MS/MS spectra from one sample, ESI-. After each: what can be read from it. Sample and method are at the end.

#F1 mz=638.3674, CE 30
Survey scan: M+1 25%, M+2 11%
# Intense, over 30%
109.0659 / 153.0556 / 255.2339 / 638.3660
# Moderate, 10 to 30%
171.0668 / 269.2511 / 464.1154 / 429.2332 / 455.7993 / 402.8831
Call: No annotation. Retention time: 3.4 min.

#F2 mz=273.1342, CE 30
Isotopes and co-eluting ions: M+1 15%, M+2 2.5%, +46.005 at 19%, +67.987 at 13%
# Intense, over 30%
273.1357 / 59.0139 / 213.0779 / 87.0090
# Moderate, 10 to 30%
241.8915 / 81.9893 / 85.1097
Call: Composition C13H21O6-; not identified further. A better scan would help confirm this. Retention time: 2.1 min.

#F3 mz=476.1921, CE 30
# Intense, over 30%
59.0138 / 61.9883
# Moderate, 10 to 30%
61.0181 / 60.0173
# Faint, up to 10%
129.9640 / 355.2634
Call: Ranked ion formulas (unconfirmed): C24H30NO9- (59% of fragment height). The spectrum may be mixed. Retention time: 1.1 min.

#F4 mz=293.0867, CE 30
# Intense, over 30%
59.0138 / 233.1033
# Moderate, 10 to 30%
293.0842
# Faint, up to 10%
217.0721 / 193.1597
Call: Unassigned. The spectrum may be mixed. Retention time: 1.2 min.

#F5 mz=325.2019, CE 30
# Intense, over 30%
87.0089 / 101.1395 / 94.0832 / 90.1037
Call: Tentative composition C18H29O5-. This ion alone may not settle the call. The spectrum may be mixed. Retention time: 2.6 min.

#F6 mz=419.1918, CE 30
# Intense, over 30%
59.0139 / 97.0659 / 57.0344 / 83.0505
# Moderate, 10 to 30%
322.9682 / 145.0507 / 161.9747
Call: Tentative composition C19H31O10-. A better scan would help confirm this. The spectrum may be mixed. Retention time: 3.4 min.
Assigned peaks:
  57.0344 C3H5O-
  59.0139 C2H3O2-
  83.0505 C5H7O-
  97.0659 C6H9O-
  145.0507 C6H9O4-

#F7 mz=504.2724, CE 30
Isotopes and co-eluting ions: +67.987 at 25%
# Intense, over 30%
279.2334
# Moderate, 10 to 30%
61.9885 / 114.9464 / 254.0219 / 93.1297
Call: Ranked ion formulas (unconfirmed): C24H43NO8P- (71% of fragment height). Assuming C24H43NO8P-: peaks explained: 279.2334 C18H31O2-, 254.0219 C10H9NO5P-. Retention time: 2.0 min.

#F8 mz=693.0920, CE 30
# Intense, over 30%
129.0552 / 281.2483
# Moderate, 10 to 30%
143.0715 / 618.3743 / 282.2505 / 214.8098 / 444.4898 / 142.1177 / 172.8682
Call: No annotation. The spectrum may be mixed. Retention time: 3.5 min.

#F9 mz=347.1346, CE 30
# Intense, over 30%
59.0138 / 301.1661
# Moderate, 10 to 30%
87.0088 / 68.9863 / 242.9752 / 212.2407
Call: Tentative composition C15H23O9-. A better scan would help confirm this. The spectrum may be mixed. Retention time: 2.9 min.
Assigned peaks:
  59.0138 C2H3O2-
  87.0088 C3H3O3-

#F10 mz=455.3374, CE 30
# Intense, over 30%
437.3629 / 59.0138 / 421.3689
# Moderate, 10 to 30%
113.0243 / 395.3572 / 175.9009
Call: Tentative composition C26H47O6-. This ion alone may not settle the call. Much of the strong signal is not assigned to this ion. The spectrum may be mixed. Retention time: 3.8 min.

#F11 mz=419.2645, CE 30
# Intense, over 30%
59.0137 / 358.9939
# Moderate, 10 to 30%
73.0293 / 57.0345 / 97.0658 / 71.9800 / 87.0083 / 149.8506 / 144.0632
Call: No confident match or formula. Retention time: 1.2 min.

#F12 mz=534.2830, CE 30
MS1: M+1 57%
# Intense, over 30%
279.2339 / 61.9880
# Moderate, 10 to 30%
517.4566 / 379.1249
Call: Tentative composition C25H45NO9P-. This ion alone may not settle the call. Retention time: 2.2 min.
Assigned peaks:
  279.2339 C18H31O2-

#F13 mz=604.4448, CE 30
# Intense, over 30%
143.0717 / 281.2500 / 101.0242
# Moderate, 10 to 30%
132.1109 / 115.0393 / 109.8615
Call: Tentative composition C40H59O4-. What was isolated is the M+1 isotope of that ion. Retention time: 3.7 min.

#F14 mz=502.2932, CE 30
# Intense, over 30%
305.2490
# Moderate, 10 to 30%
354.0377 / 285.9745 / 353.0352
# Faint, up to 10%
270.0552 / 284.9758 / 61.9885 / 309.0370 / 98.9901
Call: A weak lead: LPE 20:3, C25H46NO7P, [M-H]-. A better scan would help confirm this. The spectrum may be mixed. Retention time: 2.8 min.
Assigned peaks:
  305.2490 C20H33O2-

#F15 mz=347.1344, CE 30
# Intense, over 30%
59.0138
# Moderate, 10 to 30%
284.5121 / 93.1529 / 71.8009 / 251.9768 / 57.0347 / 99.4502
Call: Composition C15H23O9-; not identified further. The spectrum may be mixed. Retention time: 3.0 min.
Assigned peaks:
  57.0347 C3H5O-
  59.0138 C2H3O2-

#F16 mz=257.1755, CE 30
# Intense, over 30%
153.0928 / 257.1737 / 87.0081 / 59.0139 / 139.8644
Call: C14H25O4-; most likely C14H26O4 as [M-H]-. No structure assigned. The spectrum may be mixed. Retention time: 2.7 min.
Assigned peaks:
  59.0139 C2H3O2-
  87.0081 C3H3O3-
  153.0928 C9H13O2-
  257.1737 C14H25O4- precursor

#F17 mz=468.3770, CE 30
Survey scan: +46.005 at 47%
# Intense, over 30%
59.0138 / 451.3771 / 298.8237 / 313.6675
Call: Tentative composition C28H51O5-. What was isolated is the M+1 isotope of that ion. Retention time: 3.9 min.

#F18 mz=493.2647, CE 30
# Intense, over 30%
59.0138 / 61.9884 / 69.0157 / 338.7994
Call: Tentative composition C23H41O11-. This ion alone may not settle the call. Much of the strong signal is not assigned to this ion. The spectrum may be mixed. Retention time: 3.4 min.

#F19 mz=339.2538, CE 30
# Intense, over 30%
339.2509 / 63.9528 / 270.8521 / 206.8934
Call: Tentative composition C20H35O4-. This ion alone may not settle the call. The spectrum may be mixed. Retention time: 2.7 min.

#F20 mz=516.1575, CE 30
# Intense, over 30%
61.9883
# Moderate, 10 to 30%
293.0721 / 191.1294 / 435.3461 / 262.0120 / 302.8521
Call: Ranked ion formulas (unconfirmed): C18H30NO16- (74% of fragment height). Retention time: 2.8 min.

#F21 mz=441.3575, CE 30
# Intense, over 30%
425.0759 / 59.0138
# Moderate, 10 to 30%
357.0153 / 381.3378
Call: Tentative composition C26H49O5-. This ion alone may not settle the call. Much of the strong signal is not assigned to this ion. The spectrum may be mixed. Retention time: 3.7 min.

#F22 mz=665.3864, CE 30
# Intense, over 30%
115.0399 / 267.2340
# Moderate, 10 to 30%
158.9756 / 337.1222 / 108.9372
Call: A weak lead: PC 22:2;O, C30H56NO9P, [M+CH3COO]-. What was isolated is the M+1 isotope of that ion. The spectrum may be mixed. Retention time: 3.0 min.

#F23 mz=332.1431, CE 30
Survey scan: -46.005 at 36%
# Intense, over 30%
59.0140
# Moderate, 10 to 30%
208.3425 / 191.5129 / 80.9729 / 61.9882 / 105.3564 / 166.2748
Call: Composition C15H23O8-; not identified further. What was isolated is the M+1 isotope of that ion. Retention time: 0.5 min.

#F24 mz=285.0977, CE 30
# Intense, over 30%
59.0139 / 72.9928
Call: Tentative composition C13H17O7-. A better scan would help confirm this. The spectrum may be mixed. Retention time: 3.2 min.
Assigned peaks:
  59.0139 C2H3O2-
  72.9928 C2HO3-

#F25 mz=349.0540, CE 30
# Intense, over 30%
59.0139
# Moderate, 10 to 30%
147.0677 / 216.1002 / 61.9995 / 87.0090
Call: Unassigned. The spectrum may be mixed. Retention time: 1.0 min.

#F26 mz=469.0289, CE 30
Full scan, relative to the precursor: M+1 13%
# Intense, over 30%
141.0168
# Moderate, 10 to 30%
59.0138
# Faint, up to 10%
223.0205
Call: Probably not a sample metabolite as such: salt cluster ion, C12H18O12Na5-. Retention time: 0.7 min.

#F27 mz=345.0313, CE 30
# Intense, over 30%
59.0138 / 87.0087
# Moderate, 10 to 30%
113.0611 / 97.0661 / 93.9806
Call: Ranked ion formulas (unconfirmed): C13H14ClN2O5S- (86% of fragment height). The spectrum may be mixed. Retention time: 1.5 min.

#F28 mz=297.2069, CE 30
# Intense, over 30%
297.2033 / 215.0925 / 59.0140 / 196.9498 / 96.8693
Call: Tentative composition C17H29O4-. A better scan would help confirm this. The spectrum may be mixed. Retention time: 1.8 min.

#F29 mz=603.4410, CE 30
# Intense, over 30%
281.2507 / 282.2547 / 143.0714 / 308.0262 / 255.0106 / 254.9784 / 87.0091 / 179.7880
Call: Tentative composition C40H59O4-. A better scan would help confirm this. Retention time: 3.7 min.

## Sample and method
Organism: Caenorhabditis elegans
MS platform: Thermo Orbitrap ID-X Tribrid
Study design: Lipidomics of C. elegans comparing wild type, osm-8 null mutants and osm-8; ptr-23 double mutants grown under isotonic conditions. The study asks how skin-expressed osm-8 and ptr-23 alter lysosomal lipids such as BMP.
This injection: material: whole worms (day 1 adults); method: negative mode lipidomics, C18; time: day 1 adult; medium: NGM plates with OP50, 51 mM NaCl; genotype: osm-8(dr170) mutant
Data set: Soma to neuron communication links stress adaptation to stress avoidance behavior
